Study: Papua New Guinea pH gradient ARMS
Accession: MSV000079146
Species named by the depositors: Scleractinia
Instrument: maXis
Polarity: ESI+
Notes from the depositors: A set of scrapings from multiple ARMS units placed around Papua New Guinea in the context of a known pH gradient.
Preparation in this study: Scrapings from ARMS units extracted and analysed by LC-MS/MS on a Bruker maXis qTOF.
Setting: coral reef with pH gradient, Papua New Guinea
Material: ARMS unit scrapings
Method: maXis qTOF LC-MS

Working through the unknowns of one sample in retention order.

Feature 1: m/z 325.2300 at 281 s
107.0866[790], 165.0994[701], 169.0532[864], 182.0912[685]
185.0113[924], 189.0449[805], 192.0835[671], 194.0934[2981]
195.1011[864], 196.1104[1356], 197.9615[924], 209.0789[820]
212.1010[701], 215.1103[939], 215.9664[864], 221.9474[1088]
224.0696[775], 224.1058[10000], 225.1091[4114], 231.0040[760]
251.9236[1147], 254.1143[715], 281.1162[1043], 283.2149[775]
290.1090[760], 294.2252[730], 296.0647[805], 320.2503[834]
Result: Best ion formula, uncertain: C21H29N2O+. A better scan would help confirm this. (p = 0.81).
Peak formulas, by exact mass: 283.2149: C19H27N2+ (C2H2O lost); 224.1058: C15H14NO+ (C6H15N lost); 196.1104: C14H14N+ (C7H15NO lost); 107.0866: C8H11+

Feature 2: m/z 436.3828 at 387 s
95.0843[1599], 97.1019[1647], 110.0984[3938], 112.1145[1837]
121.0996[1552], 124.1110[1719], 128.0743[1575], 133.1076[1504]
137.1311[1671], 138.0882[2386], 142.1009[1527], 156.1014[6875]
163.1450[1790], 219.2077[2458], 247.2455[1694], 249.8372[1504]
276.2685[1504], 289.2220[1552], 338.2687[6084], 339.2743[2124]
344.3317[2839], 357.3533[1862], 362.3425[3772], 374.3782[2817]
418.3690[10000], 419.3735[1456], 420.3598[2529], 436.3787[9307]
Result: Best ion formula, uncertain: C27H50NO3+. (p = 0.54).
Peak formulas, by exact mass: 436.3787: precursor; 418.3690: C27H48NO2+ (H2O lost); 374.3782: C26H48N+ (CH2O3 lost); 362.3425: C24H44NO+ (C3H6O2 lost); 357.3533: C26H45+ (CH5NO3 lost); 344.3317: C24H42N+ (C3H8O3 lost); 338.2687: C20H36NO3+ (C7H14 lost); 276.2685: C19H34N+ (C8H16O3 lost); 219.2077: C16H27+; 156.1014: C8H14NO2+; 137.1311: C10H17+; 124.1110: C8H14N+; 121.0996: C9H13+; 97.1019: C7H13+; 95.0843: C7H11+

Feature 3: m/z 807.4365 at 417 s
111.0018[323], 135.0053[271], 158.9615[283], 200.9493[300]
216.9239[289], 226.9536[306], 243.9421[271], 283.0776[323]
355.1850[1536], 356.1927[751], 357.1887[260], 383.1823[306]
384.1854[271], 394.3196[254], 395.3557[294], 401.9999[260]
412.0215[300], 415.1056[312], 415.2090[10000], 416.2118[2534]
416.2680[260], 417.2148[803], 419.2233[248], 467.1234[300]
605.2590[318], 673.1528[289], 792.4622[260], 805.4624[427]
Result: Best ion formula, uncertain: C44H64NaO12+. (p = 0.60).
Peak formulas, by exact mass: 355.1850: C20H28NaO4+

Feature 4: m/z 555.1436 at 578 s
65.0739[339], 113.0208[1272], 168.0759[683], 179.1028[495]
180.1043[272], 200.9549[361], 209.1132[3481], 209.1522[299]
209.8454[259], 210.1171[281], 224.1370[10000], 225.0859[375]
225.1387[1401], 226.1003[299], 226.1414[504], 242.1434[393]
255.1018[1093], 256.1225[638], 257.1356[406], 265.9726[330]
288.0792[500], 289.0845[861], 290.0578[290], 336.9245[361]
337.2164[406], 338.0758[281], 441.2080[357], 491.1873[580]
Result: Best ion formula, uncertain: C25H27ClF3N4O3S+. (p = 0.58)
